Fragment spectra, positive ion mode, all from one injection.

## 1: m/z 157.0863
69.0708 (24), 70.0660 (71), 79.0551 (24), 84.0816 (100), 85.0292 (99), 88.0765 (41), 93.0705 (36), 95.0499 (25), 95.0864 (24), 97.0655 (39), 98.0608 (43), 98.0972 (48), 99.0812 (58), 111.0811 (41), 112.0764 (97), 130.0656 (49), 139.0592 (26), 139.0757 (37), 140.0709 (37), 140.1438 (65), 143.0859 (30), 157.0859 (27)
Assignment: Mass differences fit H2O to 139.0757, CH2O2 to 111.0811, C2H4O2 to 97.0655, CH2O2 + H2O to 93.0705. Low-mass fragments fit 112.0764 C6H10NO+, 111.0811 C7H11O+, 99.0812 C6H11O+, 98.0608 C5H8NO+, 97.0655 C6H9O+, 95.0864 C7H11+, 95.0499 C6H7O+, 93.0705 C7H9+, 88.0765 C4H10NO+, 85.0292 C4H5O2+, 84.0816 C5H10N+, 79.0551 C6H7+. Possible markers: 84.0816 (lysine or pipecolate immonium). Observed at 4.7 min.

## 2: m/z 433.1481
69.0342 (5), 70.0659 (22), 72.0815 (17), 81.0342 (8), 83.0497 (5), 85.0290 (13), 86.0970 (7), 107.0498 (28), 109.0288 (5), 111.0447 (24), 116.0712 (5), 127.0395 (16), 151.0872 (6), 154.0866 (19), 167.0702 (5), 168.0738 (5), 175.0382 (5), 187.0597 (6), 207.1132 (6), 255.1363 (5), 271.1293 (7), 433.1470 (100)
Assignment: Low-mass fragments fit 151.0872 C8H11N2O+, 127.0395 C6H7O3+, 116.0712 C5H10NO2+, 111.0447 C6H7O2+, 109.0288 C6H5O2+, 107.0498 C7H7O+, 86.0970 C5H12N+, 85.0290 C4H5O2+, 83.0497 C5H7O+, 81.0342 C5H5O+, 72.0815 C4H10N+, 70.0659 C4H8N+, 69.0342 C4H5O+. Possible markers: 86.0970 (leucine or isoleucine immonium), 70.0659 (proline immonium). Observed at 4.6 min.

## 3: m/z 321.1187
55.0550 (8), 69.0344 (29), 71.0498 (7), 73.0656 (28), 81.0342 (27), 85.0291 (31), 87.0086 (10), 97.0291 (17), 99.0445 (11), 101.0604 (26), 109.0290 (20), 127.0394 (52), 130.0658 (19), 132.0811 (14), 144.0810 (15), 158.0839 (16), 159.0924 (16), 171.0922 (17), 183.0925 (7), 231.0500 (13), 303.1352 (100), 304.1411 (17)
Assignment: Ion formula probably C13H21O9+. This spectrum alone may not be enough to confirm it. Confidence 0.72. Observed at 4.6 min.
Assigned peaks: 55.0550 C4H7+; 69.0344 C4H5O+; 71.0498 C4H7O+; 73.0656 C4H9O+; 81.0342 C5H5O+; 85.0291 C4H5O2+; 87.0086 C3H3O3+; 97.0291 C5H5O2+; 99.0445 C5H7O2+; 101.0604 C5H9O2+; 109.0290 C6H5O2+; 127.0394 C6H7O3+

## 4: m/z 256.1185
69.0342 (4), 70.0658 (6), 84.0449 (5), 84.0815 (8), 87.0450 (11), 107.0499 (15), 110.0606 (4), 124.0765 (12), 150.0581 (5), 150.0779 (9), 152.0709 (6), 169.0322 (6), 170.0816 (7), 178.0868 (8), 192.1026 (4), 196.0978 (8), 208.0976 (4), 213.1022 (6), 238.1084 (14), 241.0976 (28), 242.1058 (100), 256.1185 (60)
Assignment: Mass differences fit H2O to 238.1084, C5H8O4 to 124.0765. Low-mass fragments fit 170.0816 C8H12NO3+, 150.0779 C6H8N5+, 124.0765 C7H10NO+, 107.0499 C7H7O+, 87.0450 C4H7O2+, 84.0815 C5H10N+, 70.0658 C4H8N+. Observed at 4.7 min.

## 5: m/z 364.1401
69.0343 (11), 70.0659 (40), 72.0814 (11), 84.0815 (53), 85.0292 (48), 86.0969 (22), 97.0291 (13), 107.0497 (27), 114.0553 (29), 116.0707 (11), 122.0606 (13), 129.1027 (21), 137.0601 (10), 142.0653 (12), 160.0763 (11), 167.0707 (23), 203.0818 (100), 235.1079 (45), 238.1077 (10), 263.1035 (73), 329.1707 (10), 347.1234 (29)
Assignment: C18H22NO7+; most likely C18H21NO7 as [M+H]+. No structure assigned. A better scan would help confirm this. Confidence 0.90. Observed at 4.6 min.
Assigned peaks: 69.0343 C4H5O+; 70.0659 C4H8N+; 72.0814 C4H10N+; 84.0815 C5H10N+; 85.0292 C4H5O2+; 86.0969 C5H12N+; 97.0291 C5H5O2+; 107.0497 C7H7O+; 114.0553 C5H8NO2+; 116.0707 C5H10NO2+; 122.0606 C7H8NO+; 137.0601 C8H9O2+; 142.0653 C10H8N+; 160.0763 C10H10NO+; 167.0707 C9H11O3+; 238.1077 C12H16NO4+
Ranked candidates for C18H21NO7 [M+H]+: CC(=O)OCC1OC(OCc2cnc3ccccc3c2)C(O)C(O)C1O (in silico) (0.07); CC(=O)OCC1OC(OCc2ccc3cccnc3c2)C(O)C(O)C1O (in silico) (0.03); other (0.90)

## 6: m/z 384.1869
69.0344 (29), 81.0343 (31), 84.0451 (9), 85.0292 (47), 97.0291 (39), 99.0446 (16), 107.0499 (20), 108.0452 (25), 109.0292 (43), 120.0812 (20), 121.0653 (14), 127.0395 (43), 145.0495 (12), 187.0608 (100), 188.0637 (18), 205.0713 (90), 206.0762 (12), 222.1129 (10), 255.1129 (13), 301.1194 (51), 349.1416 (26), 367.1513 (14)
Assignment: Ion formula probably C15H30NO10+. Confidence 0.89. Observed at 4.7 min.
Assigned peaks: 69.0344 C4H5O+; 81.0343 C5H5O+; 85.0292 C4H5O2+; 97.0291 C5H5O2+; 99.0446 C5H7O2+; 107.0499 C7H7O+; 109.0292 C6H5O2+; 121.0653 C8H9O+; 127.0395 C6H7O3+; 145.0495 C6H9O4+; 187.0608 C8H11O5+; 205.0713 C8H13O6+; 222.1129 C12H16NO3+

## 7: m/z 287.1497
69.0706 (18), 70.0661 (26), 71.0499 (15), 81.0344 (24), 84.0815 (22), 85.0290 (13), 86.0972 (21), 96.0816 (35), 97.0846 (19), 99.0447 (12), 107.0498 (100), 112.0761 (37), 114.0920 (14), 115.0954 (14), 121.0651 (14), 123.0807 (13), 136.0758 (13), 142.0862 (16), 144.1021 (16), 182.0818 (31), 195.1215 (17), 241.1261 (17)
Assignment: Low-mass fragments fit 123.0807 C8H11O+, 121.0651 C8H9O+, 114.0920 C6H12NO+, 112.0761 C6H10NO+, 107.0498 C7H7O+, 99.0447 C5H7O2+, 96.0816 C6H10N+, 86.0972 C5H12N+, 85.0290 C4H5O2+, 84.0815 C5H10N+, 71.0499 C4H7O+, 69.0706 C5H9+. Possible markers: 86.0972 (leucine or isoleucine immonium), 84.0815 (lysine or pipecolate immonium). Observed at 4.6 min.

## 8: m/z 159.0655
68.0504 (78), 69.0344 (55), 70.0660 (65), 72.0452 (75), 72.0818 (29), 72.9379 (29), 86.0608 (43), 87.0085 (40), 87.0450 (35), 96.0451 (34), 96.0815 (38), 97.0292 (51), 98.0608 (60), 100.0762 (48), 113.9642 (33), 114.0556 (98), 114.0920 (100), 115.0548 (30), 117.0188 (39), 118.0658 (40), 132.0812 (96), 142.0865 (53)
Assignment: Mass differences fit C3H6 to 117.0188. Low-mass fragments fit 117.0188 C4H5O4+, 114.0556 C5H8NO2+, 98.0608 C5H8NO+, 97.0292 C5H5O2+, 96.0815 C6H10N+, 96.0451 C5H6NO+, 87.0450 C4H7O2+, 87.0085 C3H3O3+, 86.0608 C4H8NO+. Observed at 4.6 min.

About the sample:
Organism or sample type: Cyrtopodium glutiniferum
MS platform: Q Exactive Plus
Preparation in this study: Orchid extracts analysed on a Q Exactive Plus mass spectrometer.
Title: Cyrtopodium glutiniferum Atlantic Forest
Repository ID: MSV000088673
